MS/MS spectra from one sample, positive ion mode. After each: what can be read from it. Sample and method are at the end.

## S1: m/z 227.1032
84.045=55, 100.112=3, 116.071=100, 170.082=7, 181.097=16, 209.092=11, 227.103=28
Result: [M+H]+ of C10H14N2O4; a weak lead is PyroGlu-Pro, O=C1CCC(C(=O)N2CCCC2C(=O)O)N1 or something close to it. Likely class: Carboxylic acids and derivatives. Retention time: 35 s.
Peaks:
  m/z 84.045 C4H6NO+ loss of C6H9NO3
  m/z 116.071 C5H10NO2+ loss of C5H5NO2
  m/z 170.082 C8H12NO3+ loss of C2H3NO
  m/z 181.097 C9H13N2O2+ loss of CH2O2
  m/z 209.092 C10H13N2O3+ loss of H2O
  m/z 227.103 C10H15N2O4+ (precursor)
Ranked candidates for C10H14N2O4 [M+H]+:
  PyroGlu-Pro, O=C1CCC(C(=O)N2CCCC2C(=O)O)N1 53%
  CC1=NC(C(=O)N2CCCC2C(=O)O)CO1 5%
  Cyclo(Pro-Glu), O=C(O)CCC1NC(=O)C2CCCN2C1=O 3%
  none of these 39%

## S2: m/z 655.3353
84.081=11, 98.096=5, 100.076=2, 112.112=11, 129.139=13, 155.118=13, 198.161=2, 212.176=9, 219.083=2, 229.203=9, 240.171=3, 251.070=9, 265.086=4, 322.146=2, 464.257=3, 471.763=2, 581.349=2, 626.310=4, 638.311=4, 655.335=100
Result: C34H47N4O9+; most likely C34H46N4O9 as [M+H]+. No structure assigned. This scan alone may not settle the call. Retention time: 35 s.
Peaks:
  m/z 84.081 C5H10N+
  m/z 98.096 C6H12N+
  m/z 100.076 C5H10NO+
  m/z 112.112 C7H14N+
  m/z 129.139 C7H17N2+
  m/z 155.118 C8H15N2O+
  m/z 212.176 C11H22N3O+
  m/z 229.203 C11H25N4O+
  m/z 240.171 C12H22N3O2+
  m/z 251.070 C16H11O3+
  m/z 265.086 C17H13O3+
  m/z 322.146 C23H18N2+•
  m/z 581.349 C33H47N3O6+•
  m/z 626.310 C33H44N3O9+ loss of CH3N
  m/z 638.311 C34H44N3O9+ loss of NH3
  m/z 655.335 C34H47N4O9+ (precursor)

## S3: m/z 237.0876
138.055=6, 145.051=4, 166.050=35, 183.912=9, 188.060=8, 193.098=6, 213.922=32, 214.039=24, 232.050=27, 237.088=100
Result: Ion formula C11H13N2O4+; adduct and structure open. This scan alone may not settle the call. Retention time: 38 s.

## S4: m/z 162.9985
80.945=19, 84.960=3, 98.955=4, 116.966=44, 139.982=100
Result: Likely inorganic or metal-containing ion. Retention time: 40 s.

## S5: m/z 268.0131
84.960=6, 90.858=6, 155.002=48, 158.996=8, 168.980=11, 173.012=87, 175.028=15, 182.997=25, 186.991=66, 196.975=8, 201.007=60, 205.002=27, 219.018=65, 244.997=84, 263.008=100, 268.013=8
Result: Likely metal adduct ion. Retention time: 41 s.

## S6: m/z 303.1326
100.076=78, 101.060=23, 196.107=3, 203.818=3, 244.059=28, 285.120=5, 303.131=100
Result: Tentative composition C14H20N2NaO4+. This scan alone may not settle the call. Retention time: 43 s.
Peaks:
  m/z 100.076 C5H10NO+
  m/z 101.060 C5H9O2+
  m/z 244.059 C11H11NNaO4+ loss of C3H9N
  m/z 285.120 C14H18N2NaO3+ loss of H2O
  m/z 303.131 C14H20N2NaO4+ (precursor)

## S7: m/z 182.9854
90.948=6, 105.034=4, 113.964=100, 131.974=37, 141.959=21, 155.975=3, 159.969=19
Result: Likely inorganic or metal-containing ion. Retention time: 47 s.

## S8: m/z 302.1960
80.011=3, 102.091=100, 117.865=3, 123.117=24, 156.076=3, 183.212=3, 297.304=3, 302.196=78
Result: [M+H]+ of C15H27NO5; best candidate, uncertain: CC1(C)CC(OC(=O)CCC(=O)O)CC(C)(C)N1CCO. Retention time: 56 s.
Peaks:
  m/z 102.091 C5H12NO+
  m/z 123.117 C9H15+ loss of C6H13NO5
  m/z 302.196 C15H28NO5+ (precursor)
Ranked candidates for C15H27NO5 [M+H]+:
  CC1(C)CC(OC(=O)CCC(=O)O)CC(C)(C)N1CCO 63%
  CC1(C)CC(O)CC(C)(C)N1CCOC(=O)CCC(=O)O 5%
  CCON1C(C)(C)CC(OC(=O)CCC(=O)O)CC1(C)C 4%
  CC(O)N1C(C)(C)CC(OC(=O)CCC(=O)O)CC1(C)C 3%
  none of these 25%

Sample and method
Organism: Zea mays, Bacillus subtilis
MS platform: Q-Exactive
Preparation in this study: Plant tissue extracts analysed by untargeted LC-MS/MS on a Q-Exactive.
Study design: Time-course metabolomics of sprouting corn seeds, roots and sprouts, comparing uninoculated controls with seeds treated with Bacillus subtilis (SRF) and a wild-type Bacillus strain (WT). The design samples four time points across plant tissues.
Material: root
Time: time point T4
Title: Corn Time Laps II
Keywords: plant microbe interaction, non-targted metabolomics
